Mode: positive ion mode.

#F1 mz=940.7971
strong (>30%): 940.7897 [precursor]
medium (5-30%): 923.7548 641.5104 [C41H69O5+] 617.5101 [C39H69O5+] 603.5289 905.7587 [C59H101O6+ loss of H2O + NH3]
weak (<5%): 627.5297 615.4924 591.4918 655.5654 [C43H75O4+]
What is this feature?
Composition C59H106NO7+; not identified further. Likely class: Glycerolipids. Retention time: 9.6 min.

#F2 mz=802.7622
strong (>30%): 784.7524 [C52H98NO3+ loss of H2O] 802.7515
medium (5-30%): 522.5222 [C34H68NO2+] 264.2679 [C18H34N+] 502.4956 [C34H64NO+] 533.4546 [C34H61O4+] 547.4695 [C35H63O4+] 520.5063 [C34H66NO2+] 540.5320 [C34H70NO3+] 531.4381
What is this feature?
Ion C52H100NO4+, likely [M+H]+ of C52H99NO4; structure open. Retention time: 9.6 min.
Ranked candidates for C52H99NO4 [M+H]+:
0.37 CCCCCCCCC=CCCCCCCCC(=O)OCC(NC(=O)CCCCCCCCCCCCCCC)C(O)C=CCCCCCCCCCCCCC
0.06 CCCCCCCCC=CCCCCCCCC(=O)NC(COC(=O)CCCCCCCCCCCCCCC)C(O)C=CCCCCCCCCCCCCC
0.57 not listed

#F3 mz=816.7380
strong (>30%): 534.4882 [C34H64NO3+] 575.5010 [C37H67O4+] 545.4557 [C35H61O4+] 547.4684 [C35H63O4+] 573.4851 [C37H65O4+] 519.4385 [C33H59O4+]
medium (5-30%): 799.6742 517.4260 [C33H57O4+] 546.4586 521.4545 [C33H61O4+]
Best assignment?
Best ion formula, uncertain: C52H98NO5+. Retention time: 9.6 min.

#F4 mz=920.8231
strong (>30%): 603.5333 [C39H71O4+] 920.8214 [precursor] 885.7891 [C57H105O6+ loss of H2O + NH3]
medium (5-30%): 903.7990 [C57H107O7+ loss of NH3]
weak (<5%): 605.5413 621.5402 575.5024 631.5610 604.5356
What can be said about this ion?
Best ion formula, uncertain: C57H110NO7+. Retention time: 9.6 min.

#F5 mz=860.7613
strong (>30%): 575.5010 [C37H67O4+] 549.4857 [C35H65O4+] 577.5175 [C37H69O4+] 843.7197
medium (5-30%): 547.4739 [C35H63O4+] 88.1134 573.4848 [C37H65O4+] 561.4542 [C35H61O5+] 339.2886 [C21H39O3+] 825.7014
Identity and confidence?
Best ion formula, uncertain: C54H102NO6+. Retention time: 9.7 min.

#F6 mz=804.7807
strong (>30%): 522.5225 [C34H68NO2+] 786.7666 [C52H100NO3+ loss of H2O] 533.4541
medium (5-30%): 561.4843 505.4224 540.5340 [C34H70NO3+] 507.4368 547.4664 519.4351 573.4828
Which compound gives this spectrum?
Best ion formula, uncertain: C52H102NO4+. Retention time: 9.7 min.
Ranked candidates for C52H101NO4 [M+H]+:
0.14 CCCCCCCCC=CCCCCCCCC(=O)OCC(NC(=O)CCCCCCCCCCCCCCC)C(O)CCCCCCCCCCCCCCC (in silico)
0.86 not listed

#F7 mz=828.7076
strong (>30%): 828.7131 [precursor]
medium (5-30%): 810.7655 522.5200 559.4717 [C36H63O4+] 573.4875 [C37H65O4+]
weak (<5%): 561.4877 [C36H65O4+] 557.4519 531.4398 [C34H59O4+] 540.5328 [C34H70NO3+] 505.4232 [C32H57O4+]
Which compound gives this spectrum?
Composition C52H94NO6+; not identified further. Retention time: 9.7 min.

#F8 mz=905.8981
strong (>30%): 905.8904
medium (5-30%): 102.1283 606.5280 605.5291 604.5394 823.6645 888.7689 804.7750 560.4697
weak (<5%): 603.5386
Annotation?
Small ions: 102.1283 C6H16N+. Retention time: 9.8 min.

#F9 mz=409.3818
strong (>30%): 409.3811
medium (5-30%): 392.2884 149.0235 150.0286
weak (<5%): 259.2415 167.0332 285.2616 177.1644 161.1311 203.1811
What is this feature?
Best ion formula, uncertain: C30H49+. This spectrum alone may not be enough to confirm it. Retention time: 9.9 min.

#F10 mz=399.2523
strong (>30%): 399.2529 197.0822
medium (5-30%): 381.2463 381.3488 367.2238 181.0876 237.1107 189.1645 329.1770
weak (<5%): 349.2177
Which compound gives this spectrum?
Composition C25H35O4+; not identified further. This scan alone may not settle the call. Retention time: 10.0 min.

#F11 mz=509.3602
strong (>30%): 509.3619 [precursor] 197.0783 [C8H14NaO4+]
weak (<5%): 477.3375 331.2028 427.2821 163.1410 149.1306 177.1631 [C13H21+] 175.1524 189.1604
What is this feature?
Best ion formula, uncertain: C31H50NaO4+. Retention time: 10.0 min.

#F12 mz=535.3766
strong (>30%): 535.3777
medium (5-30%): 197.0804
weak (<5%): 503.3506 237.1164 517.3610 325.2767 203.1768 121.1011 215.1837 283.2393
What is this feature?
Losses from the precursor: CH4O to 503.3506. Small ions: 121.1011 C9H13+. Retention time: 10.0 min.

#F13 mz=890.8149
strong (>30%): 890.8097 [precursor] 88.1133
medium (5-30%): 577.5190 [C37H69O4+] 603.5309 [C39H71O4+]
weak (<5%): 605.5497 [C39H73O4+] 873.7510 591.4926
Identity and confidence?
Composition C56H108NO6+; not identified further. This scan alone may not settle the call. Retention time: 10.1 min.

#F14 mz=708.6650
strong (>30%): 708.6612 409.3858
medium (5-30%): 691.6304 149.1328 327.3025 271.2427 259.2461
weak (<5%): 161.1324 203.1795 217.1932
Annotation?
Ion C48H86NO2+, likely [M+NH4]+ of C48H82O2; structure open. Retention time: 10.2 min.

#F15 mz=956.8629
strong (>30%): 956.8600 [precursor]
medium (5-30%): 102.1285
weak (<5%): 603.5370 [C39H71O4+] 88.1127 657.5418
Annotation?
Best ion formula, uncertain: C61H114NO6+. Likely class: Glycerolipids. Retention time: 10.2 min.

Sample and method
Organism or sample type: Homo sapiens
Method: positive mode QTOF
Strain: HuH-7_Lok
Material: cells
Genotype: TM6SF2 E167K overexpression
Medium: delipidated serum DMEM
Dose: 200 uM
Time: 24 hours
Treatment: BSA-oleic acid
Data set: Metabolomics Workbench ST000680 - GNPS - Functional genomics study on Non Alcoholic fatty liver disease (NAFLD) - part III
